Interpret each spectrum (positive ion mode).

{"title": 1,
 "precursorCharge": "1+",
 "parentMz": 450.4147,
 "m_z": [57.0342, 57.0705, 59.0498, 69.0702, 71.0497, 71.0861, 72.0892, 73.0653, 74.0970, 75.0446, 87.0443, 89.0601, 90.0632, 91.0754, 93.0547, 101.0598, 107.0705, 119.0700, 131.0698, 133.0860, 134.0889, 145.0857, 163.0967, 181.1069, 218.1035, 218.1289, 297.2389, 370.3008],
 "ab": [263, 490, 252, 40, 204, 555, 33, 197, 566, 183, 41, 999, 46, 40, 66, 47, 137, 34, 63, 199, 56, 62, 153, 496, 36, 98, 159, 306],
 "annotation": ["C3H5O+", "C4H9+", "C3H7O+", "", "C4H7O+", "C5H11+", "", "C4H9O+", "", "C3H7O2+", "C4H7O2+", "", "", "", "C3H9O3+", "C5H9O2+", "C4H11O3+", "", "C6H11O3+", "", "", "C7H13O3+", "C7H15O4+", "C7H17O5+", "", "", "", ""]}
Result: Best ion formula, uncertain: C25H56NO5+. RT 371 s.

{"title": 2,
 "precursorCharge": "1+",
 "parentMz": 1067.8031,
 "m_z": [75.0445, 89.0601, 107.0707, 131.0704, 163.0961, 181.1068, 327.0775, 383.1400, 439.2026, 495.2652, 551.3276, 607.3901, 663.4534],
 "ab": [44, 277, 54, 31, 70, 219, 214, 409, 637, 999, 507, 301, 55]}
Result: By mass alone: 107.0707 C4H11O3+, 89.0601 C4H9O2+. Often a marker: 89.0601 (polyethylene glycol unit); isomers are possible. RT 372 s.

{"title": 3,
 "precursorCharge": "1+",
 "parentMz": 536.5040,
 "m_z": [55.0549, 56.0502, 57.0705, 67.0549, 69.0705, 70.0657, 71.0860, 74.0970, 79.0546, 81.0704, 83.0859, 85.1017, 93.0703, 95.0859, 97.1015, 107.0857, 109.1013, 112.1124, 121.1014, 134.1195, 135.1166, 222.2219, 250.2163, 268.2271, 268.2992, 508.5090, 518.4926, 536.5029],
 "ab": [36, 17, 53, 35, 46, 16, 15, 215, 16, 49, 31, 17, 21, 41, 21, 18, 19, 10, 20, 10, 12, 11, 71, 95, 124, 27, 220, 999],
 "annotation": ["C4H7+", "C3H6N+", "C4H9+", "C5H7+", "C5H9+", "C4H8N+", "C5H11+", "C4H12N+", "C6H7+", "C6H9+", "C6H11+", "C6H13+", "C7H9+", "C7H11+", "C7H13+", "C8H11+", "C8H13+", "C7H14N+", "C9H13+", "", "C10H15+", "C15H28N+", "C16H28NO+", "C16H30NO2+", "", "C33H66NO2+", "", "C34H66NO3+ precursor"]}
Result: Ion formula C34H66NO3+; adduct and structure open. RT 372 s.
Possible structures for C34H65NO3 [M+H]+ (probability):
CCCCCCCCC=CCCCCCCCCNC(=O)CCCCCCCCCCCCCCC(=O)O (in silico), p=20%
none of these, p=80%

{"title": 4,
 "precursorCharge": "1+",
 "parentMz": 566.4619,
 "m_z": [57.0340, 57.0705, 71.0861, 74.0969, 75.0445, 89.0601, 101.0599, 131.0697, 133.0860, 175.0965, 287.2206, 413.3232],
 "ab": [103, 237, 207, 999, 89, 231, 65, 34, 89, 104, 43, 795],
 "annotation": ["C3H5O+", "C4H9+", "C5H11+", "", "C3H7O2+", "", "C5H9O2+", "", "", "C8H15O4+", "", ""]}
Result: Best ion formula, uncertain: C30H64NO8+. This ion alone may not settle the call. RT 372 s.

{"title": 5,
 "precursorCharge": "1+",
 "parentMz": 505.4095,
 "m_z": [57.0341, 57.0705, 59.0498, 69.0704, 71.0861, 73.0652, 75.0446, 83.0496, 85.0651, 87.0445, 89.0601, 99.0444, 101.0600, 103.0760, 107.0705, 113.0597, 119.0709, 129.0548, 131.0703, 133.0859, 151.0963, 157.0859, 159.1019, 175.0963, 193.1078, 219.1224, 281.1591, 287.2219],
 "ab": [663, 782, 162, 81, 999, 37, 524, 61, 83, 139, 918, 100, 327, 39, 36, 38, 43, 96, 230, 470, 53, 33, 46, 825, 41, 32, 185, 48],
 "annotation": ["C3H5O+", "C4H9+", "C3H7O+", "C5H9+", "C5H11+", "", "C3H7O2+", "C5H7O+", "C5H9O+", "C4H7O2+", "", "C5H7O2+", "C5H9O2+", "", "", "", "C5H11O3+", "C6H9O3+", "C6H11O3+", "", "C6H15O4+", "", "C8H15O3+", "C8H15O4+", "C8H17O5+", "", "C12H25O7+", "C16H31O4+"]}
Result: Likely formula C28H56O7 ([M+H]+, ion C28H57O7+). RT 373 s.

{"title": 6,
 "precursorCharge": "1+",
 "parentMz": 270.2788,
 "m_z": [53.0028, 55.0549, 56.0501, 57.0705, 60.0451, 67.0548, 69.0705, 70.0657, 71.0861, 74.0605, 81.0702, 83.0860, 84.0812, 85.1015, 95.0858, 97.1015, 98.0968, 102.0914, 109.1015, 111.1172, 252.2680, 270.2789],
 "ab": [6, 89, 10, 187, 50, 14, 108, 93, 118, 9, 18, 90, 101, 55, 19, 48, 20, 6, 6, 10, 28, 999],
 "annotation": ["", "C4H7+", "C3H6N+", "C4H9+", "C2H6NO+", "C5H7+", "C5H9+", "C4H8N+", "C5H11+", "C3H8NO+", "C6H9+", "C6H11+", "C5H10N+", "C6H13+", "C7H11+", "C7H13+", "C6H12N+", "", "", "C8H15+", "", "C17H36NO+ precursor"]}
Result: Likely formula C17H35NO ([M+H]+, ion C17H36NO+). RT 374 s.

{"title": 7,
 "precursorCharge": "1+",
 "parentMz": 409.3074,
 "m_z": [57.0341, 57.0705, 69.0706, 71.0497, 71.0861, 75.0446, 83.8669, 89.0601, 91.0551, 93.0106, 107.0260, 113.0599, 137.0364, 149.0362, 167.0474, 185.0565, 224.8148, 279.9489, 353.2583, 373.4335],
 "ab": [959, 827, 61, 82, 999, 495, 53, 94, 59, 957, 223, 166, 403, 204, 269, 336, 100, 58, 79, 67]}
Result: By mass alone: 113.0599 C6H9O2+, 89.0601 C4H9O2+, 75.0446 C3H7O2+, 71.0861 C5H11+, 71.0497 C4H7O+, 57.0341 C3H5O+. Ranked ion formulas (unconfirmed): C21H46O5P+, score 0.33. RT 375 s.

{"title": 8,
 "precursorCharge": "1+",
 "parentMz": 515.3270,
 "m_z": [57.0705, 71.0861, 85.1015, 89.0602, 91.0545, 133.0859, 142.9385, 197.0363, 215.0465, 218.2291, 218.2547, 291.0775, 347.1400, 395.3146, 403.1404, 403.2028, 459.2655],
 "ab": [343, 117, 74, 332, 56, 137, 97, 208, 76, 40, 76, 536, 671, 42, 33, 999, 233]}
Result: Likely formula C31H47O4P ([M+H]+, ion C31H48O4P+). RT 375 s.

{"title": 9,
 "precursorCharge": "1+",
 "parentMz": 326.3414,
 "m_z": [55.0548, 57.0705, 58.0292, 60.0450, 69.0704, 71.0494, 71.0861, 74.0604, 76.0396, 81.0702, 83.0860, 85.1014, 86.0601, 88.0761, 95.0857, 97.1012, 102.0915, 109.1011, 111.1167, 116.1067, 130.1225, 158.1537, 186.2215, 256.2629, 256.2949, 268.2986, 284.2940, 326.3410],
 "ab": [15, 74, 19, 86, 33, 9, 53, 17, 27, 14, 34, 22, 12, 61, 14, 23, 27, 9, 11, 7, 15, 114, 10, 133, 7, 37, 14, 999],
 "annotation": ["C4H7+", "C4H9+", "C2H4NO+", "C2H6NO+", "C5H9+", "C4H7O+", "C5H11+", "C3H8NO+", "", "C6H9+", "C6H11+", "C6H13+", "C4H8NO+", "C4H10NO+", "C7H11+", "C7H13+", "C5H12NO+", "C8H13+", "C8H15+", "C6H14NO+", "C7H16NO+", "C9H20NO+", "C12H28N+", "", "", "", "", "C21H44NO+ precursor"]}
Result: Ion formula C21H44NO+; adduct and structure open. RT 376 s.

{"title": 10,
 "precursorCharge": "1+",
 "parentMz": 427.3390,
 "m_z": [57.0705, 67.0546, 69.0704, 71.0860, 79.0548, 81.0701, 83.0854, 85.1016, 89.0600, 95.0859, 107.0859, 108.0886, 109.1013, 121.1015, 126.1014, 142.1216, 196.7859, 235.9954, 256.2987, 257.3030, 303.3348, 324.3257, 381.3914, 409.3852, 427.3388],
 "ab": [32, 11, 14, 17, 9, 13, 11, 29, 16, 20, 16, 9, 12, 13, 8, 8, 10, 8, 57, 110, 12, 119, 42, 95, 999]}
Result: Ion formula C23H48NaO5+; adduct and structure open. This ion alone may not settle the call. RT 377 s.

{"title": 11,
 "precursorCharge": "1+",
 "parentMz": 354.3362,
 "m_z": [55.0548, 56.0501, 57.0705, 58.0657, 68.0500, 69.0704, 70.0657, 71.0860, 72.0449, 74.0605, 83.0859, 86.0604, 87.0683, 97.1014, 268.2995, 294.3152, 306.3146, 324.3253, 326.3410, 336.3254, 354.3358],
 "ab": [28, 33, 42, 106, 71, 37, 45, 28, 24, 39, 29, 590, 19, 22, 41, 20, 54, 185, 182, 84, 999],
 "annotation": ["C4H7+", "C3H6N+", "C4H9+", "C3H8N+", "C4H6N+", "C5H9+", "C4H8N+", "C5H11+", "C3H6NO+", "C3H8NO+", "C6H11+", "C4H8NO+", "", "", "C18H38N+", "", "", "", "", "", "C22H44NO2+ precursor"]}
Result: Likely formula C22H43NO2 ([M+H]+, ion C22H44NO2+). RT 378 s.

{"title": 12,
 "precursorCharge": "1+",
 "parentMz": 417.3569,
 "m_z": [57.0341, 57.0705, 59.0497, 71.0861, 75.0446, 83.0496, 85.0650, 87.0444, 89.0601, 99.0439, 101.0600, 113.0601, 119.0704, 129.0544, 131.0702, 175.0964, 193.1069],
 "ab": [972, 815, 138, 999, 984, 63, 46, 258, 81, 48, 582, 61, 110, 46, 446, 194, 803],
 "annotation": ["C3H5O+", "C4H9+", "C3H7O+", "C5H11+", "C3H7O2+", "C5H7O+", "C5H9O+", "C4H7O2+", "", "C5H7O2+", "C5H9O2+", "C6H9O2+", "C5H11O3+", "C6H9O3+", "C6H11O3+", "C8H15O4+", "C8H17O5+"]}
Result: Likely formula C24H48O5 ([M+H]+, ion C24H49O5+). RT 378 s.

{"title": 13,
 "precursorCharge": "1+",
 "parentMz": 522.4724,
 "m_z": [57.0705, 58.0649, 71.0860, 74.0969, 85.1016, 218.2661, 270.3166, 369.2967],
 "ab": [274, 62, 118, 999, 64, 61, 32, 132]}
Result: By mass alone: 85.1016 C6H13+, 74.0969 C4H12N+, 71.0860 C5H11+, 58.0649 C3H8N+. RT 378 s.

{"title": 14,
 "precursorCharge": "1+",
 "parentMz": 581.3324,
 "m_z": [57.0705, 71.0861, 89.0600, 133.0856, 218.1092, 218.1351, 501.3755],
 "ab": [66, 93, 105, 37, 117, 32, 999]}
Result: By mass alone: 89.0600 C4H9O2+, 71.0861 C5H11+, 57.0705 C4H9+. RT 378 s.

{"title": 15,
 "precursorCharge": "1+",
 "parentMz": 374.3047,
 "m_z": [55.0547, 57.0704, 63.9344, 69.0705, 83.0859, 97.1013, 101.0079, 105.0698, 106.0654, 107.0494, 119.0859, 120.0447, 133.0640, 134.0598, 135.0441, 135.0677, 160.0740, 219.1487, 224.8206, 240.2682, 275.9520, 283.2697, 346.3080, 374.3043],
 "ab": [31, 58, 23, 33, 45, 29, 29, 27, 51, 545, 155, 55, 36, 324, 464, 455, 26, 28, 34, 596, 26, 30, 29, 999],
 "annotation": ["C4H7+", "C4H9+", "", "C5H9+", "C6H11+", "C7H13+", "", "C8H9+", "C7H8N+", "C7H7O+", "C9H11+", "C7H6NO+", "", "C8H8NO+", "C8H7O2+", "C8H9NO+•", "", "", "", "C16H34N+", "", "", "", "C24H40NO2+ precursor"]}
Result: Best ion formula, uncertain: C24H40NO2+. RT 379 s.

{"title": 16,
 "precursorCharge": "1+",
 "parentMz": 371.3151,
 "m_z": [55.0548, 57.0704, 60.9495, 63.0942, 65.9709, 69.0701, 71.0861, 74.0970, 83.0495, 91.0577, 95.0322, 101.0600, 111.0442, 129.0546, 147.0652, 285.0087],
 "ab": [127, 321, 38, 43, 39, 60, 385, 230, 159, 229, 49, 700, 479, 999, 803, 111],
 "annotation": ["C4H7+", "C4H9+ (*CCCC)", "", "", "", "C5H9+", "C5H11+", "", "C5H7O+", "", "", "C5H9O2+", "C6H7O2+", "C6H9O3+", "C6H11O4+", ""]}
Result: Likely Di(2-ethylhexyl) adipate, CCCCC(CC)COC(=O)CCCCC(=O)OCC(CC)CCCC (C22H42O4, [M+H]+). Class: Fatty Acyls. RT 380 s.
Possible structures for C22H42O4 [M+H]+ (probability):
Di(2-ethylhexyl) adipate, CCCCC(CC)COC(=O)CCCCC(=O)OCC(CC)CCCC, p=87%
none of these, p=13%

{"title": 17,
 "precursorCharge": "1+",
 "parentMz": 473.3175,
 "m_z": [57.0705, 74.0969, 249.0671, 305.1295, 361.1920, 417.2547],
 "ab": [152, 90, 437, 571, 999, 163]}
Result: Likely formula C29H45O3P ([M+H]+, ion C29H46O3P+). RT 380 s.

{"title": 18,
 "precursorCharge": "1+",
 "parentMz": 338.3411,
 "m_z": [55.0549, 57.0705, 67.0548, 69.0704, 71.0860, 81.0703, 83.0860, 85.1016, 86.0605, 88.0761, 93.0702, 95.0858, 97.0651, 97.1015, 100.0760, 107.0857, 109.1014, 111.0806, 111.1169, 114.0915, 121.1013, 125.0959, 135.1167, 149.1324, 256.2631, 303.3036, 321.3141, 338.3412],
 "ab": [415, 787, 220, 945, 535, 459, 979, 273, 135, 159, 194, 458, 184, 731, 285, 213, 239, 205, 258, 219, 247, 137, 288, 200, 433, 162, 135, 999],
 "annotation": ["C4H7+", "C4H9+", "C5H7+", "C5H9+", "C5H11+", "C6H9+", "C6H11+", "C6H13+", "C4H8NO+", "C4H10NO+", "C7H9+", "C7H11+", "C6H9O+", "C7H13+", "C5H10NO+", "C8H11+", "C8H13+", "C7H11O+", "C8H15+", "C6H12NO+", "C9H13+", "C8H13O+", "C10H15+", "C11H17+", "C16H34NO+", "", "", "C22H44NO+ precursor"]}
Result: Likely formula C22H43NO ([M+H]+, ion C22H44NO+). Class: Fatty Acyls. RT 381 s.

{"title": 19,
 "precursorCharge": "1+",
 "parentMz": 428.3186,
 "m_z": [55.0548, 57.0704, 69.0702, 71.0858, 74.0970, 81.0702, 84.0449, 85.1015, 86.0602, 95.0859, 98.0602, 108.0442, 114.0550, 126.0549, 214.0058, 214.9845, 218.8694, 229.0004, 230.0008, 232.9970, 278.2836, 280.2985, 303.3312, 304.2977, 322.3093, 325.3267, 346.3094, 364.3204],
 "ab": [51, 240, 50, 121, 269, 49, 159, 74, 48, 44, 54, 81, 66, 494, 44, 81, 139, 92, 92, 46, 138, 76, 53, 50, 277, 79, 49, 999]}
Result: By mass alone: 126.0549 C6H8NO2+, 114.0550 C5H8NO2+, 108.0442 C6H6NO+, 98.0602 C5H8NO+, 85.1015 C6H13+, 84.0449 C4H6NO+, 74.0970 C4H12N+, 71.0858 C5H11+, 69.0702 C5H9+, 57.0704 C4H9+, 55.0548 C4H7+. Often a marker: 84.0449 (glutamate or glutamine fragment); isomers are possible. RT 384 s.

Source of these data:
Source: Streptomyces sp.
Mass spectrometer: Q Exactive HF
Title: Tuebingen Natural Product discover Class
